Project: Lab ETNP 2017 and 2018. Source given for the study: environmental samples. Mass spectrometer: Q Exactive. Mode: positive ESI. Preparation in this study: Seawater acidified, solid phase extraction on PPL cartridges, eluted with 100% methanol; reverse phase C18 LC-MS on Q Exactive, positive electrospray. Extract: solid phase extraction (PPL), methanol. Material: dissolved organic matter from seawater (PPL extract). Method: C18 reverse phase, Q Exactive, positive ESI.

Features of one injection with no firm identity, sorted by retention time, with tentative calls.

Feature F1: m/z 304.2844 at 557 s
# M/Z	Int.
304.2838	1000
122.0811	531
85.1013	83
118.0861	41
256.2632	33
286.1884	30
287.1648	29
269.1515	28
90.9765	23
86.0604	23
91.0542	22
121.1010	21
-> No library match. Candidate ion formulas, none certain: C17H38NO3+ (75% of fragment height). Assuming C17H38NO3+: fragment formulas: 256.2632 C16H34NO+, 122.0811 C4H12NO3+, 121.1010 C9H13+, 118.0861 C5H12NO2+, 91.0542 C7H7+, 86.0604 C4H8NO+, 85.1013 C6H13+.

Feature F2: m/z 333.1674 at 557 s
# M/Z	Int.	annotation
333.1671	1000	precursor
315.1954	799
287.1991	658
269.1903	392
297.1845	333
121.1011	332	C9H13+
109.1011	320	C8H13+
95.0857	188	C7H11+
159.1168	178	C12H15+ (loss of C5H11NaO5)
187.1481	174	C14H19+ (loss of C3H7NaO5)
123.1169	169	C9H15+
273.1841	162
315.1604	154
119.0856	154	C9H11+
95.0494	151	C6H7O+
85.0648	147	C5H9O+
173.1320	147	C13H17+ (loss of C4H9NaO5)
133.1013	145	C10H13+
109.0651	136	C7H9O+
255.1732	134
227.1804	133
93.0701	127	C7H9+
81.0700	124	C6H9+
107.0857	118	C8H11+
187.1111	113	C13H15O+ (loss of C4H11NaO4)
173.0963	111	C12H13O+ (loss of C5H13NaO4)
287.1671	110
105.0700	108	C8H9+
145.1015	105	C11H13+ (loss of C6H13NaO5)
269.1570	102
229.1225	102	C15H17O2+ (loss of C2H9NaO3)
213.1280	101	C15H17O+ (loss of C2H9NaO4)
273.1507	99
161.0963	98	C11H13O+ (loss of C6H13NaO4)
241.1896	98
165.0903	94	C10H13O2+ (loss of C7H13NaO3)
-> Tentative composition C17H26NaO5+. A better scan would help confirm this. (p = 0.72)

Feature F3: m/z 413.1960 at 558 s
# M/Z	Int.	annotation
328.1665	1000	C20H24O4+•
137.0596	886	C8H9O2+
395.1798	475
225.1273	390	C16H17O+ (loss of C8H12O5)
109.0648	378	C7H9O+
187.1113	363	C13H15O+
159.0804	295	C11H11O+
205.0861	285	C12H13O3+
145.0650	251	C10H9O+
109.0287	235	C6H5O2+
173.0956	180	C12H13O+
145.1010	172	C11H13+
81.0700	114	C6H9+
367.1895	113	C23H27O4+ (loss of CH2O2)
107.0855	96	C8H11+
187.0756	91	C12H11O2+
163.0745	90	C10H11O2+
120.0571	89
121.1009	82	C9H13+
95.0490	81	C6H7O+
105.0698	80	C8H9+
93.0700	79	C7H9+
131.0861	79	C10H11+
143.0856	78	C11H11+
119.0857	78	C9H11+
121.0648	75	C8H9O+
161.0965	75	C11H13O+
135.0804	70	C9H11O+
111.0441	69	C6H7O2+
189.0912	60	C12H13O2+
151.0741	60
133.1011	60	C10H13+
311.1639	59	C20H23O3+ (loss of C4H6O3)
95.0856	59	C7H11+
153.0551	55	C8H9O3+
123.0432	53	C7H7O2+
-> Tentative composition C24H29O6+. (p = 0.84)

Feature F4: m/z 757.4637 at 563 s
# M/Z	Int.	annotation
757.4637	1000	precursor
697.4420	291	C40H61N2O8+ (loss of C2H4O2)
679.4327	143	C40H59N2O7+ (loss of C2H6O3)
739.4537	103	C42H63N2O9+ (loss of H2O)
661.4186	41
248.2012	28	C16H26NO+
112.1119	24	C7H14N+
643.4112	17	C40H55N2O5+ (loss of C2H10O5)
721.4446	14	C42H61N2O8+ (loss of 2 H2O)
98.0965	13	C6H12N+
308.2213	9
-> Ion C42H65N2O10+, likely [M+H]+ of C42H64N2O10; structure open. (p = 0.74).
Possible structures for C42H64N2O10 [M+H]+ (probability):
5% CNCCNCC1(O)C2OC(=O)C=C2C2C(CC3(O)C2(C)CCC2C3(O)CC3CC(C(C)C4CCCC4)CCC4C(O)CCC2(C=O)C34OC(C)=O)C1O (in silico)
3% CNCCNCC1(O)C2OC(=O)C=C2C2C(CC3(OC(C)=O)C2(C)CCC2C3(O)CC3CC(C(C)C4CCCC4)CCC4C(O)CCC2(C=O)C34O)C1O (in silico)
3% CNCCNCC1(O)C2OC(=O)C=C2C2C(CC3(O)C2(C)CCC2C3(O)CC3CC(C(C)C4CCCC4)CCC4C(OC(C)=O)CCC2(C=O)C34O)C1O (in silico)
89% not listed

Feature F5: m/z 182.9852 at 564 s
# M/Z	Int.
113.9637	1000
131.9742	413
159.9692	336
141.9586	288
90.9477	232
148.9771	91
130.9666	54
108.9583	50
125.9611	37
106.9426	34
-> Likely inorganic or metal-containing ion. (p = 0.80)

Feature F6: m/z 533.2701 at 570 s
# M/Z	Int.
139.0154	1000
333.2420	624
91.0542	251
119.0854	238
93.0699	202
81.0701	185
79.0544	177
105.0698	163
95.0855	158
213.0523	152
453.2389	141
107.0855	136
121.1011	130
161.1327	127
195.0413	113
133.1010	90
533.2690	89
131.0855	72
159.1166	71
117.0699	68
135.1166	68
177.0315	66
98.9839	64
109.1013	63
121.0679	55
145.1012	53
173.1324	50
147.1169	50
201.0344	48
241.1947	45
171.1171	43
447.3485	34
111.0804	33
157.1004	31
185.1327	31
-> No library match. Candidate ion formulas, none certain: C26H46O7PS+ (100% of fragment height). By mass alone: 173.1324 C13H17+, 161.1327 C12H17+, 159.1166 C12H15+, 147.1169 C11H15+, 145.1012 C11H13+, 135.1166 C10H15+, 133.1010 C10H13+, 131.0855 C10H11+, 121.1011 C9H13+, 119.0854 C9H11+, 117.0699 C9H9+, 109.1013 C8H13+, 107.0855 C8H11+, 105.0698 C8H9+, 95.0855 C7H11+, 93.0699 C7H9+, 91.0542 C7H7+, 81.0701 C6H9+, 79.0544 C6H7+. Often a marker: 91.0542 (benzyl or tropylium); isomers are possible.

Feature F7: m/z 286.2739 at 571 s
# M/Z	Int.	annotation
268.2633	1000	C17H34NO+ (loss of H2O)
286.2740	324	precursor
100.0757	124	C5H10NO+ (loss of C12H26O)
86.0603	55	C4H8NO+
-> Ion C17H36NO2+, likely [M+H]+ of C17H35NO2; structure open. (p = 0.89)

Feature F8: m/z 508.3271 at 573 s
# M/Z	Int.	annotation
104.1069	1000	C5H14NO+
508.3270	701	precursor
132.1019	181	C6H14NO2+
86.0965	41	C5H12N+
-> Likely CCC=CCC=CCC=CCC=CCC=CCC(=O)OCC(O)COC(OCC[N+](C)(C)C)C(=O)[O-] or a close isomer (C28H45NO7, [M+H]+). (p = 0.71).
Possible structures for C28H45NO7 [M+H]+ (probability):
71% CCC=CCC=CCC=CCC=CCC=CCC(=O)OCC(O)COC(OCC[N+](C)(C)C)C(=O)[O-]
29% not listed

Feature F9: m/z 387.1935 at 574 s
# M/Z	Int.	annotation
331.1302	1000	C17H19N2O5+ (loss of C4H8)
175.0155	661
275.0670	154	C13H11N2O5+ (loss of C8H16)
83.0493	124	C5H7O+
231.0780	97
387.1908	91	precursor
227.0471	55
101.0596	53	C5H9O2+
-> Tentative composition C21H27N2O5+. (p = 0.75)

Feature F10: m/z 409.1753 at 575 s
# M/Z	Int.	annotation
409.1754	1000	precursor
113.0598	482	C6H9O2+
95.0491	267	C6H7O+
95.0854	208	C7H11+
93.0698	184	C7H9+
121.1010	182	C9H13+
81.0700	103	C6H9+
133.1015	101	C10H13+
107.0853	86	C8H11+
109.1011	86	C8H13+
135.1168	80	C10H15+
157.1010	78	C12H13+
105.0697	77	C8H9+
145.1010	72	C11H13+
175.1476	59	C13H19+
215.1792	56	C16H23+ (loss of C5H3N2NaO5)
143.0859	56	C11H11+
149.1324	56	C11H17+
131.0862	54	C10H11+
345.0458	54
117.0702	53	C9H9+
123.0812	51	C8H11O+
173.1328	50	C13H17+
345.2069	50
147.1165	50	C11H15+
119.0854	44	C9H11+
91.8741	44
149.0972	43
90.0090	42
79.0184	37	C5H3O+
-> Tentative composition C21H26N2NaO5+. This ion alone may not settle the call. (p = 0.70)

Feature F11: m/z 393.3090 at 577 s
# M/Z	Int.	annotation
393.3105	1000	precursor
335.3029	471	C19H40N2NaO+ (loss of C2H2O2)
126.0527	359	C4H9NNaO2+
290.2462	343	C17H33NNaO+ (loss of C4H9NO2)
268.2633	188	C17H34NO+ (loss of C4H8NNaO2)
357.2051	60
109.1010	59	C8H13+
187.1114	56	C13H15O+
93.0696	53	C7H9+
159.1171	51	C12H15+
157.1016	41	C12H13+
267.0313	36
114.9944	36
123.1620	34
-> [M+Na]+ of C21H42N2O3; a weak lead is Myristamidopropyl betaine, CCCCCCCCCCCCCC(=O)NCCC[N+](C)(C)CC(=O)[O-] or something close to it. (p = 0.65).
Possible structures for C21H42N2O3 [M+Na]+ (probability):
65% Myristamidopropyl betaine, CCCCCCCCCCCCCC(=O)NCCC[N+](C)(C)CC(=O)[O-]
35% not listed

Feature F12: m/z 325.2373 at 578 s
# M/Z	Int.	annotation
215.1795	1000	C16H23+ (loss of C3H10O4)
135.1168	955	C10H15+ (loss of C9H18O4)
233.1902	933	C16H25O+ (loss of C3H8O3)
93.0699	773	C7H9+
149.1326	752	C11H17+ (loss of C8H16O4)
121.1012	593	C9H13+
81.0701	515	C6H9+
107.0856	441	C8H11+
125.0962	385	C8H13O+
131.0856	352	C10H11+ (loss of C9H22O4)
79.0544	344	C6H7+
159.1170	340	C12H15+ (loss of C7H18O4)
205.1950	323	C15H25+ (loss of C4H8O4)
145.1014	302	C11H13+ (loss of C8H20O4)
173.1326	301	C13H17+ (loss of C6H16O4)
147.1170	294	C11H15+ (loss of C8H18O4)
95.0855	283	C7H11+
133.1012	271	C10H13+ (loss of C9H20O4)
109.1010	244	C8H13+
123.1168	228	C9H15+
85.0648	198	C5H9O+
105.0698	175	C8H9+
119.0855	168	C9H11+
91.0543	167	C7H7+
161.1326	149	C12H17+ (loss of C7H16O4)
99.0804	136	C6H11O+
153.0909	136	C9H13O2+ (loss of C10H20O2)
137.0962	131	C9H13O+ (loss of C10H20O3)
117.0697	115	C9H9+
163.1117	114	C11H15O+ (loss of C8H18O3)
189.1637	108	C14H21+ (loss of C5H12O4)
137.1327	106	C10H17+ (loss of C9H16O4)
307.2260	106	C19H31O3+ (loss of H2O)
171.1167	62	C13H15+ (loss of C6H18O4)
191.1794	62	C14H23+ (loss of C5H10O4)
290.1825	61
-> Probably MG 16:3, C19H32O4, as [M+H]+. (p = 0.88)

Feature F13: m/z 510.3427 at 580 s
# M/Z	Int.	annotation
104.1070	1000	C5H14NO+
510.3425	832	precursor
124.1121	197	C8H14N+
132.1019	191	C6H14NO2+
412.3211	49	C27H42NO2+ (loss of CH6O5)
86.0965	46	C5H12N+
-> Likely LDGCC 18:4, CCC=CCC=CCC=CCC=CCCCCC(=O)OCC(O)COC(OCC[N+](C)(C)C)C(=O)[O-] or a close isomer (C28H47NO7, [M+H]+). (p = 0.77).
Possible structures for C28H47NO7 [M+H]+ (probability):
77% LDGCC 18:4, CCC=CCC=CCC=CCC=CCCCCC(=O)OCC(O)COC(OCC[N+](C)(C)C)C(=O)[O-]
23% not listed

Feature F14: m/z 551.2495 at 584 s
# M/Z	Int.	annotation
325.2347	1000	C17H34NaO4+
533.3062	163
249.0052	52
149.0211	40
-> Probably SQMG 14:0, C23H44O11S, as [M+Na]+. (p = 0.78)

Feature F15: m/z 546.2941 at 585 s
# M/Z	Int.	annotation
285.2422	1000	C17H33O3+
211.2057	260	C14H27O+
95.0856	135	C7H11+
303.2528	127	C17H35O4+
109.1012	77	C8H13+
85.1013	71	C6H13+
81.0700	66	C6H9+
123.1167	50	C9H15+
97.1014	46	C7H13+
229.2164	43	C14H29O2+
111.1170	36
137.1326	30
83.0858	30
-> Tentatively the lipid SQMG 14:0 (C23H44O11S, [M+NH4]+). (p = 0.67)

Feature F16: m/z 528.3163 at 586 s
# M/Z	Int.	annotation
215.1795	1000	C16H23+
82.0653	911
173.1327	770	C13H17+
492.3114	743
239.1788	742	C18H23+
131.0855	738	C10H11+
145.1015	729	C11H13+
133.1013	591	C10H13+
121.1011	589	C9H13+
93.0699	581	C7H9+
119.0855	576	C9H11+
257.1893	535	C18H25O+
105.0700	503	C8H9+
147.1170	472	C11H15+
159.1168	447	C12H15+
229.1948	400	C17H25+
197.1330	386	C15H17+
474.3004	376
157.1015	372	C12H13+
149.0963	363	C10H13O+
135.0807	357	C9H11O+
91.0543	340	C7H7+
95.0856	336	C7H11+
213.1635	334	C16H21+
175.1484	333	C13H19+
135.1169	332	C10H15+
107.0854	323	C8H11+
510.3193	316
81.0701	311	C6H9+
117.0699	309	C9H9+
94.0652	302
109.1013	292	C8H13+
171.1167	285	C13H15+
169.1013	282	C13H13+
161.1324	272	C12H17+
187.1480	272	C14H19+
-> Tentative composition C27H46NO9+. (p = 0.60)
